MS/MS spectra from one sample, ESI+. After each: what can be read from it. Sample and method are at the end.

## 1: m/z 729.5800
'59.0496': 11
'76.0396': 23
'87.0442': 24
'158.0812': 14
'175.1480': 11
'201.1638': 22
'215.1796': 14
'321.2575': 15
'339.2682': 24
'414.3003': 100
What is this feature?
C44H77N2O6+; most likely C44H73NO6 as [M+NH4]+. No structure assigned. Class: Steroids and steroid derivatives. Eluted at 6.3 min.
Possible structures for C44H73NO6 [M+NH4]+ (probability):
  CCCCCC=CCC=CCCCCCCCC(=O)OC1CCC2(C)C(CCC3C2CC(O)C2(C)C(C(C)CCC(=O)NCC(=O)O)CCC32)C1 (0.21)
  CCCCCC=CCC=CCCCCCCCC(=O)OC1CCC2(C)C(C1)CC(O)C1C2CCC2(C)C(C(C)CCC(=O)NCC(=O)O)CCC12 (in silico) (0.06)
  not listed (0.73)
Peaks:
  59.0496 C3H7O+
  76.0396 C2H6NO2+
  87.0442 C4H7O2+
  158.0812 C7H12NO3+
  175.1480 C13H19+
  201.1638 C15H21+
  215.1796 C16H23+
  321.2575 C24H33+
  339.2682 C24H35O+
  414.3003 C26H40NO3+

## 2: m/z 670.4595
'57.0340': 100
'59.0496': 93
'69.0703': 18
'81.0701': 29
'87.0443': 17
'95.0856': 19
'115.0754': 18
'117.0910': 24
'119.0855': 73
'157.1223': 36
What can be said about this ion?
Low-mass fragments fit 119.0855 C9H11+, 95.0856 C7H11+, 87.0443 C4H7O2+, 81.0701 C6H9+, 69.0703 C5H9+, 59.0496 C3H7O+, 57.0340 C3H5O+. Ranked ion formulas (unconfirmed): C40H65NO5P+ 0.08. Eluted at 6.3 min.

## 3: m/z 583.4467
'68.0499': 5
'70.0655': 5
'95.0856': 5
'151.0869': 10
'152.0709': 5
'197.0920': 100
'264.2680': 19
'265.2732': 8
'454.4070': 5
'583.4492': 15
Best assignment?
Low-mass fragments fit 70.0655 C4H8N+, 68.0499 C4H6N+. Ranked ion formulas (unconfirmed): C36H59N2O4+ 0.18. Eluted at 6.5 min.

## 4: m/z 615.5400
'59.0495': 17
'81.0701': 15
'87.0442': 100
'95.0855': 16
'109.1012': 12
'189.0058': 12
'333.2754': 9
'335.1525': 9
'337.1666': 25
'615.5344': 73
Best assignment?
Low-mass fragments fit 109.1012 C8H13+, 95.0855 C7H11+, 87.0442 C4H7O2+, 81.0701 C6H9+, 59.0495 C3H7O+. Eluted at 6.6 min.

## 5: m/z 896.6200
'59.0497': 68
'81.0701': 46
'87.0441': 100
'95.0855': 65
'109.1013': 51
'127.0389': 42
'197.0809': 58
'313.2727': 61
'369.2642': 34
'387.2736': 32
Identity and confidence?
Low-mass fragments fit 109.1013 C8H13+, 95.0855 C7H11+, 87.0441 C4H7O2+, 81.0701 C6H9+, 59.0497 C3H7O+. Eluted at 6.7 min.

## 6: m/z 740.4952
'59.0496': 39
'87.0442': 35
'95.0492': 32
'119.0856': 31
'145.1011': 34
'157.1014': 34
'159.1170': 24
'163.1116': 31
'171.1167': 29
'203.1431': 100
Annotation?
Low-mass fragments fit 171.1167 C13H15+, 159.1170 C12H15+, 157.1014 C12H13+, 145.1011 C11H13+, 119.0856 C9H11+, 87.0442 C4H7O2+, 59.0496 C3H7O+. Ranked ion formulas (unconfirmed): C40H70NO11+ 0.19. Eluted at 6.7 min.

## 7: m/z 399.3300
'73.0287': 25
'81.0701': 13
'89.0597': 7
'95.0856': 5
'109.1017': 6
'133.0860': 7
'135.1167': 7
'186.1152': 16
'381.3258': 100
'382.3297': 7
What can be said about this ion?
Low-mass fragments fit 135.1167 C10H15+, 109.1017 C8H13+, 95.0856 C7H11+, 89.0597 C4H9O2+, 81.0701 C6H9+, 73.0287 C3H5O2+. Eluted at 6.8 min.

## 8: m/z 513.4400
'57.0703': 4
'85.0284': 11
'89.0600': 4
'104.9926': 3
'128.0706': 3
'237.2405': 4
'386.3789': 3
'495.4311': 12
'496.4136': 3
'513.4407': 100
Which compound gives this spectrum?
Mass differences fit NH3 to 496.4136, H2O to 495.4311. Low-mass fragments fit 89.0600 C4H9O2+, 85.0284 C4H5O2+, 57.0703 C4H9+. Possible markers: 89.0600 (polyethylene glycol unit). Eluted at 7.0 min.

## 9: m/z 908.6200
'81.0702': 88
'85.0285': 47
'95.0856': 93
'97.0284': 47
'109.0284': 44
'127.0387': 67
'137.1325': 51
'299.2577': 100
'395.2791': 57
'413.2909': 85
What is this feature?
Tentative composition C47H91NO13P+. This spectrum alone may not be enough to confirm it. Eluted at 7.1 min.
Peaks:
  81.0702 C6H9+
  85.0285 C4H5O2+
  95.0856 C7H11+
  97.0284 C5H5O2+
  109.0284 C6H5O2+
  127.0387 C6H7O3+
  137.1325 C10H17+
  299.2577 C18H35O3+
  395.2791 C23H39O5+
  413.2909 C23H41O6+

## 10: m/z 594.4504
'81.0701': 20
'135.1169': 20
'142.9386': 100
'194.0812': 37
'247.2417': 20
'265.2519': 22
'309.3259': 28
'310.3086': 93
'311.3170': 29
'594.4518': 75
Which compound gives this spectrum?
Low-mass fragments fit 135.1169 C10H15+, 81.0701 C6H9+. Eluted at 7.1 min.

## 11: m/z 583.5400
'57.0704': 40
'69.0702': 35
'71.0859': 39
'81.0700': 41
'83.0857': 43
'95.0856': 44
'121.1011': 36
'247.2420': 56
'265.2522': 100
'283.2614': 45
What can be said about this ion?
A weak lead: Cer 33:0;O3, C33H67NO4, [M+CH3CN+H]+. This ion alone may not settle the call. Eluted at 7.2 min.
Peaks:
  57.0704 C4H9+
  69.0702 C5H9+
  71.0859 C5H11+
  81.0700 C6H9+
  83.0857 C6H11+
  95.0856 C7H11+
  247.2420 C18H31+
  265.2522 C18H33O+
  283.2614 C18H35O2+

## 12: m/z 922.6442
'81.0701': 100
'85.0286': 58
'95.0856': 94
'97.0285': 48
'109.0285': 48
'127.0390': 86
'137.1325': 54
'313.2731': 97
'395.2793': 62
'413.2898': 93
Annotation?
Low-mass fragments fit 137.1325 C10H17+, 95.0856 C7H11+, 85.0286 C4H5O2+, 81.0701 C6H9+. Eluted at 7.3 min.

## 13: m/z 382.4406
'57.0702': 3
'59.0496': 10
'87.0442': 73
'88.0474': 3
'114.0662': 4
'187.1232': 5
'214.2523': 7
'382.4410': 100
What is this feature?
Low-mass fragments fit 87.0442 C4H7O2+, 59.0496 C3H7O+. Eluted at 7.3 min.

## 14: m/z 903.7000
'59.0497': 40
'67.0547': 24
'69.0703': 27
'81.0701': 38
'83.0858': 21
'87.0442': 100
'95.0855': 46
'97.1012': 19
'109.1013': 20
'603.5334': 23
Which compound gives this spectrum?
Low-mass fragments fit 109.1013 C8H13+, 97.1012 C7H13+, 95.0855 C7H11+, 87.0442 C4H7O2+, 83.0858 C6H11+, 81.0701 C6H9+, 69.0703 C5H9+, 67.0547 C5H7+, 59.0497 C3H7O+. Eluted at 7.5 min.

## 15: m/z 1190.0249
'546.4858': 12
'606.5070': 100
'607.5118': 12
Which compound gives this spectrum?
The ion is C70H138N2NaO10+. This ion alone may not settle the call. Much of the strong signal is not assigned to this ion. Eluted at 7.6 min.

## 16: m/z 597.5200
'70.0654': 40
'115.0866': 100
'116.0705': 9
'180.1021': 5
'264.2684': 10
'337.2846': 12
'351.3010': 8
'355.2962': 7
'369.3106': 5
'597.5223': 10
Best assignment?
C35H69N2O5+; most likely C35H68N2O5 as [M+H]+. No structure assigned. Class: Carboxylic acids and derivatives. Eluted at 7.7 min.
Possible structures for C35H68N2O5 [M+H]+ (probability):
  CCCCCCCCCCCCC(CC(=O)NC(CCCN)C(=O)O)OC(=O)CCCCCCCCCCCC(C)C (in silico) (0.10)
  CC(C)CCCCCCCCCCCC(=O)OC(CCCCCCCCCC(C)C)CC(=O)NC(CCCN)C(=O)O (in silico) (0.05)
  CCCCCCCCCCCCCCC(=O)OC(CCCCCCC)CCCCCCC(=O)NC(CCCN)C(=O)O (0.03)
  5-amino-2-(9-undecanoyloxynonadecanoylamino)pentanoic acid, CCCCCCCCCCC(=O)OC(CCCCCCCCCC)CCCCCCCC(=O)NC(CCCN)C(=O)O (0.03)
  not listed (0.79)
Peaks:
  70.0654 C4H8N+
  115.0866 C5H11N2O+
  116.0705 C5H10NO2+
  180.1021 C10H14NO2+
  264.2684 C18H34N+
  337.2846 C20H37N2O2+
  351.3010 C21H39N2O2+
  355.2962 C20H39N2O3+
  369.3106 C21H41N2O3+
  597.5223 C35H69N2O5+ (precursor)

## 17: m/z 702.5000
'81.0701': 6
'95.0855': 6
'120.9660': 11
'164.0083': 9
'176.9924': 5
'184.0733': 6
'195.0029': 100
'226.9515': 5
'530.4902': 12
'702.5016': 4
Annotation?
Low-mass fragments fit 95.0855 C7H11+, 81.0701 C6H9+. Eluted at 7.7 min.

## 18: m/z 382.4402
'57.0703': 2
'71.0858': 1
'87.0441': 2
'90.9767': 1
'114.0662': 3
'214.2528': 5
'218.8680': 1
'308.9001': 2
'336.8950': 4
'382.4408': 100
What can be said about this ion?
The ion is C26H56N+. Eluted at 7.7 min.

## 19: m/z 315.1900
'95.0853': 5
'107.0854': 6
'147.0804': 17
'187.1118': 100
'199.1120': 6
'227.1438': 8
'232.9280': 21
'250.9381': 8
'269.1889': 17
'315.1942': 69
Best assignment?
Low-mass fragments fit 107.0854 C8H11+, 95.0853 C7H11+. Eluted at 8.4 min.

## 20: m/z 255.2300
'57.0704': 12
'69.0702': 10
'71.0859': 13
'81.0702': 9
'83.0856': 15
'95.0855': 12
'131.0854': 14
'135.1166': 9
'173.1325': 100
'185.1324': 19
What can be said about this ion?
The ion is C16H31O2+. Much of the strong signal is not assigned to this ion. Eluted at 8.6 min.

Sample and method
Source: Homo sapiens
Acquired on: Q Exactive
Run details: material: feces; extract: ethanol-water (9:1); method: C18 positive ESI, Q Exactive; clinical group: healthy
Dataset: Amerindians UrbanizationGradient
